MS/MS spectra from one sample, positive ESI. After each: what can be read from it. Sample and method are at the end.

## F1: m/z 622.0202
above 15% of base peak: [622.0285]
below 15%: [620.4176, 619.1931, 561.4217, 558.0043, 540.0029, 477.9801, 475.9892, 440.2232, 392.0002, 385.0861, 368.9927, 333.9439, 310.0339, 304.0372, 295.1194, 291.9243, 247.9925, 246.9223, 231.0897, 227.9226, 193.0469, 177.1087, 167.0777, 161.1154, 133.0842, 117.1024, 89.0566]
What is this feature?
Precursor loses CH2O2 + H2O to 558.0043. Small ions: 117.1024 C5H13N2O+. tR 284 s.

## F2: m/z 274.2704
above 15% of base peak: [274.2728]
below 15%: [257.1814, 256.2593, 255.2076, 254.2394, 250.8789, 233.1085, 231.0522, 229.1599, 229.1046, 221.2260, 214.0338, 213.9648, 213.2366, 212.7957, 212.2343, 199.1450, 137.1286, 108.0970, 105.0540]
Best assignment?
Precursor loses H2O to 256.2593. Best ion formula, uncertain: C16H36NO2+. A better scan would help confirm this. tR 285 s.

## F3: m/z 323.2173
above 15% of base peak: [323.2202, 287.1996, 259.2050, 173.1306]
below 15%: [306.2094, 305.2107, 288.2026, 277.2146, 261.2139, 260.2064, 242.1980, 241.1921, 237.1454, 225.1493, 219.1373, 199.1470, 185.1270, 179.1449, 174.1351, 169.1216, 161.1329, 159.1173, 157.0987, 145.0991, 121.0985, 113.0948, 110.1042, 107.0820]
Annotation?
Best ion formula, uncertain: C19H31O4+. tR 287 s.

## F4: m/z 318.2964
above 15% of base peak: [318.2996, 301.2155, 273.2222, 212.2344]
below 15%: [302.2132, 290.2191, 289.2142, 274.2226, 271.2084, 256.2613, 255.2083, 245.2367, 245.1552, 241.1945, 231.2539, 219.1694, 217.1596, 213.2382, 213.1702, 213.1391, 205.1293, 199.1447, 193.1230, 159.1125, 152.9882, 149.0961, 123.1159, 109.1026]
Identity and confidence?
Best ion formula, uncertain: C18H40NO3+. tR 287 s.

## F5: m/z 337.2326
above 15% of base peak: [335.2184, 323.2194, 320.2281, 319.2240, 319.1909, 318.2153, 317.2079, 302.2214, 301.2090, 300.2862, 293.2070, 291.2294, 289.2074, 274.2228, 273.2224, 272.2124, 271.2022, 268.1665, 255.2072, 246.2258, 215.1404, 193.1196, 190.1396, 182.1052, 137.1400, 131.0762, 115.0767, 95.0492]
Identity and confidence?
Precursor loses H2O to 319.2240, 2 H2O to 301.2090, CH2O2 to 291.2294. tR 287 s.

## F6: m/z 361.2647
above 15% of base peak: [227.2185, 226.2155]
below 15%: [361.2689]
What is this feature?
Best ion formula, uncertain: C18H37N2O5+. A better scan would help confirm this. tR 291 s.
Candidates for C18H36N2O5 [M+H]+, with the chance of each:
CCCCCCCCCCCC(=O)NCCN(CC(=O)O)C(O)CO: 28%
none of these: 72%

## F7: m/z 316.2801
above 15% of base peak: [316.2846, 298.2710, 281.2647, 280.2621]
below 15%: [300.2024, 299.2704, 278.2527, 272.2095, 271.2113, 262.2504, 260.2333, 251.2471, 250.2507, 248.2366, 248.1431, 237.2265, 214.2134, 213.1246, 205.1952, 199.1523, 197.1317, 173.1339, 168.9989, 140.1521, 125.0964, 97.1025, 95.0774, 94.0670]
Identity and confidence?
Precursor loses H2O to 298.2710. Best ion formula, uncertain: C18H38NO3+. tR 292 s.

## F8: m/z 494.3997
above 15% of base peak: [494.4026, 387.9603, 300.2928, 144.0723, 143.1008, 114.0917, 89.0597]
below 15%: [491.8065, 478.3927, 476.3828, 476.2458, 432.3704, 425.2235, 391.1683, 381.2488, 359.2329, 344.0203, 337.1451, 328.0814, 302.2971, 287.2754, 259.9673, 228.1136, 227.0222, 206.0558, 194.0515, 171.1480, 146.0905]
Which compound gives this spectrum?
Best ion formula, uncertain: C26H56NO7+. A better scan would help confirm this. tR 293 s.

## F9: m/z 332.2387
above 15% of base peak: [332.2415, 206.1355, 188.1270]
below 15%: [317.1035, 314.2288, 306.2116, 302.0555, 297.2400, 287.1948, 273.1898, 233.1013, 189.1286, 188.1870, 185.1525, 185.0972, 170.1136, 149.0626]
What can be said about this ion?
Likely formula C17H33NO5 ([M+H]+, ion C17H34NO5+). A better scan would help confirm this. tR 295 s.
Candidates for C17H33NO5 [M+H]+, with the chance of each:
CCCCCCCC(=O)OCCCNC(=O)C(O)C(C)(C)CO (in silico): 13%
none of these: 87%

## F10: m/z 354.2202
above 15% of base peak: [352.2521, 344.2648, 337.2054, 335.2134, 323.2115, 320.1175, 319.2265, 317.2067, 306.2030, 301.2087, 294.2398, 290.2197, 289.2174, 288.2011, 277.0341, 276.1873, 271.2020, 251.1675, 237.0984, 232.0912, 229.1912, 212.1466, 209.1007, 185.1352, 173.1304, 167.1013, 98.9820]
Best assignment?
Best ion formula, uncertain: C17H33NNaO5+. Another ion of the same compound would help confirm this. tR 297 s.

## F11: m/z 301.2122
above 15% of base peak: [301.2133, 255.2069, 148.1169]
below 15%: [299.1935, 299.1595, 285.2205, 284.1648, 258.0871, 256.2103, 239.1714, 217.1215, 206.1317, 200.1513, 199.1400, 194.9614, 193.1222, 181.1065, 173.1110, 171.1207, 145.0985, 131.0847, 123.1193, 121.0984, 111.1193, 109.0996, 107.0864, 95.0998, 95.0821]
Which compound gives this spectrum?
Precursor loses CH2O2 to 255.2069. Best ion formula, uncertain: C20H29O2+. A better scan would help confirm this. tR 298 s.

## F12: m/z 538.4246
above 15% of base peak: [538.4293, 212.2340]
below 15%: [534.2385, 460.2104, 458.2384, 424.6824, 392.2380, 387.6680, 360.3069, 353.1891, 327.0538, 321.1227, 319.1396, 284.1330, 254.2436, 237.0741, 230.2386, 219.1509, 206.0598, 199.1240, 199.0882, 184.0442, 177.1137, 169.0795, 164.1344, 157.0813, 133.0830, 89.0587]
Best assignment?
Best ion formula, uncertain: C28H60NO8+. A better scan would help confirm this. tR 299 s.

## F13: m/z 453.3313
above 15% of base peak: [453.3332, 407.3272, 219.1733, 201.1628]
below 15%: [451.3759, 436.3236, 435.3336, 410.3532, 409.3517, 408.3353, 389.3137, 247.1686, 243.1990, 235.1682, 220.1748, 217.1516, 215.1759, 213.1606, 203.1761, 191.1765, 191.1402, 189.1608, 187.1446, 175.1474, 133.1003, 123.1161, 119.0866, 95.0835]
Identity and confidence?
Precursor loses CH2O2 to 407.3272. Ion formula C30H45O3+; adduct and structure open. A better scan would help confirm this. tR 300 s.

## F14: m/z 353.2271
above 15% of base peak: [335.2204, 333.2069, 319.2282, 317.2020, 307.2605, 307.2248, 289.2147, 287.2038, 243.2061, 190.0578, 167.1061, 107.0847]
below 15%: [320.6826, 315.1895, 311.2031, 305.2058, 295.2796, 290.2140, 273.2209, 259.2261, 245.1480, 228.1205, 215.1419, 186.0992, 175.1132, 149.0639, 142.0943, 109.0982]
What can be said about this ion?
Best ion formula, uncertain: C20H31O5+. What was isolated is the M+2 isotope of that ion. tR 300 s.

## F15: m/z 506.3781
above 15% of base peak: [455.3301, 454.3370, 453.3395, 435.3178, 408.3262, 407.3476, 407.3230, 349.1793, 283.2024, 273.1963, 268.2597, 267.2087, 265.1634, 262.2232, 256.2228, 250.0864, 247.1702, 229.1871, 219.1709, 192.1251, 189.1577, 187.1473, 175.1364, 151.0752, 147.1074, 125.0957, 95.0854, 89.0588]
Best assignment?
Best ion formula, uncertain: C30H52NO5+. A better scan would help confirm this. tR 300 s.
Candidates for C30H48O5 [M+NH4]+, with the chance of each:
euscaphic acid, CC1CCC2(C(=O)O)CCC3(C)C(=CCC4C5(C)CC(O)C(O)C(C)(C)C5CCC43C)C2C1(C)O: 18%
Camelliagenin B, CC1(C)CC(O)C2(CO)C(O)CC3(C)C(=CCC4C5(C)CCC(O)C(C)(C=O)C5CCC43C)C2C1: 3%
none of these: 79%

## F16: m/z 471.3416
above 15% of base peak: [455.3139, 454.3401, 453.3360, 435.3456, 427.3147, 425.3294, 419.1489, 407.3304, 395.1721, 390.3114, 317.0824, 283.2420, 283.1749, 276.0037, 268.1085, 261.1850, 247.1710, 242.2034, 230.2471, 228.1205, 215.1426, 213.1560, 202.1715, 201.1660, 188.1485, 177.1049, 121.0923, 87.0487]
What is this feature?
Ion formula C30H47O4+; adduct and structure open. A better scan would help confirm this. Some main peaks are unassigned, so the spectrum may be mixed. tR 300 s.

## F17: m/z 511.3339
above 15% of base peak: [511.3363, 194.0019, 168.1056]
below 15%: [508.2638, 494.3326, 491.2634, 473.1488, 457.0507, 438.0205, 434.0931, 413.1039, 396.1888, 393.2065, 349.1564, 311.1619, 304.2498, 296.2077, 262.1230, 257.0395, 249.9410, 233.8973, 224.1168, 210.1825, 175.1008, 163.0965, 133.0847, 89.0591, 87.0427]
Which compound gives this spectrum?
Best ion formula, uncertain: C30H48NaO5+. Another ion of the same compound would help confirm this. tR 301 s.

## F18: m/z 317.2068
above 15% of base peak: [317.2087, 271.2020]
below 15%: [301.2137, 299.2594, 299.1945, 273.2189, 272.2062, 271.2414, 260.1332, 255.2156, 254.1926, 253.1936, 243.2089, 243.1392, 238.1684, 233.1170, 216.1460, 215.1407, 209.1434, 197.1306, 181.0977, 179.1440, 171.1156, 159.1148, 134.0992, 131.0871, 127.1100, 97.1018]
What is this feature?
Precursor loses H2O to 299.1945, CO2 to 273.2189, CH2O2 to 271.2020, C2H2O3 to 243.2089. Ion formula C20H29O3+; adduct and structure open. A better scan would help confirm this. tR 302 s.

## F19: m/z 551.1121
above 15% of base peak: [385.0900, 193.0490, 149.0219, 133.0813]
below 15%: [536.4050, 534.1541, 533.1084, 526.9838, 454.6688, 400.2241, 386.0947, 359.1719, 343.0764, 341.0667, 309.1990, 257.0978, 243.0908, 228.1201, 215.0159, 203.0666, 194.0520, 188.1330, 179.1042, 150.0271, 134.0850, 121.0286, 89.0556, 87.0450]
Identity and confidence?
[M+H]+ of C28H22O12; best candidate, uncertain: O=C(O)c1ccc(C(=O)OCCOC(=O)c2ccc(C(=O)OCCOC(=O)c3ccc(C(=O)O)cc3)cc2)cc1. A better scan would help confirm this. tR 303 s.
Candidates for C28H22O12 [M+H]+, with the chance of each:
O=C(O)c1ccc(C(=O)OCCOC(=O)c2ccc(C(=O)OCCOC(=O)c3ccc(C(=O)O)cc3)cc2)cc1: 59%
none of these: 41%

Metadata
Sample origin: Homo sapiens
MS platform: maXis
Preparation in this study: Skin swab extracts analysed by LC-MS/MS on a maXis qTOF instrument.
Material: skin swab extract
Study: skin swabs
Keywords: skin swabs, lesions
